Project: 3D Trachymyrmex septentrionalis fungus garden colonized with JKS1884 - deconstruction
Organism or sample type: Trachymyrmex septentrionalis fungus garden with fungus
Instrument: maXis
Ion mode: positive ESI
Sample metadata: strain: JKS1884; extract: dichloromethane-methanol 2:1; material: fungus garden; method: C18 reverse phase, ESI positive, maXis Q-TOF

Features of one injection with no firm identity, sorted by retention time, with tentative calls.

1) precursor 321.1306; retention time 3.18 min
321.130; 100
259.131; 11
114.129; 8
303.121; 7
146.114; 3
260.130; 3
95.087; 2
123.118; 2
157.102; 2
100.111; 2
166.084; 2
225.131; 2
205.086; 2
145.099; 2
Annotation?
The ion is C15H22NaO6+.

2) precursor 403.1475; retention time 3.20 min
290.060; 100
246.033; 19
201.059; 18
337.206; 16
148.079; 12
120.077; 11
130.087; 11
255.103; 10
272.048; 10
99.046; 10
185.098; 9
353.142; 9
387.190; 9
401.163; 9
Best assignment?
Best ion formula, uncertain: C18H24N2NaO7+. Another ion of the same compound would help confirm this. Much of the strong signal is not assigned to this ion.

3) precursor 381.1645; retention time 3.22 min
222.076; 100 "C11H12NO4+"
234.114; 29 "C13H16NO3+"
204.063; 19
178.049; 16 "C9H8NO3+"
166.055; 11
232.060; 11 "C12H10NO4+"
223.079; 8
379.173; 8
235.116; 7
192.064; 6
220.062; 6
139.052; 6
211.109; 5
245.117; 5 "C15H17O3+"
Best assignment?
Best ion formula, uncertain: C18H25N2O7+.

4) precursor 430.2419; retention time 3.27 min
216.122; 100 "C10H18NO4+"
159.067; 19 "C10H9NO+•"
123.116; 16 "C9H15+"
217.126; 12
115.042; 9
430.242; 6 "C21H36NO8+ (precursor)"
102.093; 5
242.134; 4
268.099; 3
364.103; 3
Identity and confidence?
[M+H]+ of C21H35NO8; best candidate, uncertain: COC(=O)CCC(=O)OCCN1C(C)(C)CC(OC(=O)CCC(=O)OC)CC1(C)C. This scan alone may not settle the call.
Structure candidates for C21H35NO8 [M+H]+, most likely first: 0.54 COC(=O)CCC(=O)OCCN1C(C)(C)CC(OC(=O)CCC(=O)OC)CC1(C)C; 0.46 other

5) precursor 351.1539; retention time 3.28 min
192.067; 100 "C10H10NO3+"
234.114; 53 "C13H16NO3+"
178.049; 31 "C9H8NO3+"
193.068; 14
166.053; 12 "C11H6N2+•"
235.123; 8 "C16H15N2+"
179.058; 5
114.127; 5 "C7H16N+"
169.130; 4
241.154; 4
291.125; 4
197.096; 4
249.156; 4
333.195; 4
Annotation?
C17H23N2O6+; most likely C17H22N2O6 as [M+H]+. No structure assigned.
Structure candidates for C17H22N2O6 [M+H]+, most likely first: 0.15 CC(C)CC(C(=O)NC(C)C(=O)O)N1Cc2c(O)cc(O)cc2C1=O (in silico); 0.85 other

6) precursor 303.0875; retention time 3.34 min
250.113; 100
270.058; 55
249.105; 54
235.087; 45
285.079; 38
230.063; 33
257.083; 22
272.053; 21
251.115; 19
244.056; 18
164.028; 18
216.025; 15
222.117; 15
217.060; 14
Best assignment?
Precursor loses H2O to 285.079, CH2O2 to 257.083.

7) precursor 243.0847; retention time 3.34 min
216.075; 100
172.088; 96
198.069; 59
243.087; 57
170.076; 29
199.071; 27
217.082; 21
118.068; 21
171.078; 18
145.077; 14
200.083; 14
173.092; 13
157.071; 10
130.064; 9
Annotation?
Best ion formula, uncertain: C11H15O6+. This spectrum alone may not be enough to confirm it. Much of the strong signal is not assigned to this ion.

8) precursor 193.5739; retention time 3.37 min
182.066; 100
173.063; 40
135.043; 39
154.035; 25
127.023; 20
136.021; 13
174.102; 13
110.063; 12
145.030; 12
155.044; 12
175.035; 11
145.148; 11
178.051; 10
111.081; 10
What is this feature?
Unassigned.
